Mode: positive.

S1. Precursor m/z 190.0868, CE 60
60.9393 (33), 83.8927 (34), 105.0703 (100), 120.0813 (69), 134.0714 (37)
Likely formula C11H11NO2 ([M+H]+, ion C11H12NO2+).
Peak assignments: m/z 105.0703 C8H9+ loss of C3H3NO2; m/z 120.0813 C8H10N+ loss of C3H2O2

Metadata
Organism or sample type: Bacteroides uniformis
Instrument: Thermo Orbitrap Exploris 480
Study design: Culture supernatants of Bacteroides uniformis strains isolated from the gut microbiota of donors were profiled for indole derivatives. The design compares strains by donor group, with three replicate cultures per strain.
Sample: strain: strain A7; medium: tryptic soy broth; material: culture supernatant; condition: Control; chromatography: Reversed phase; CORTECS UPLC T3 (50 x 2.1mm, 1.6um)
Study: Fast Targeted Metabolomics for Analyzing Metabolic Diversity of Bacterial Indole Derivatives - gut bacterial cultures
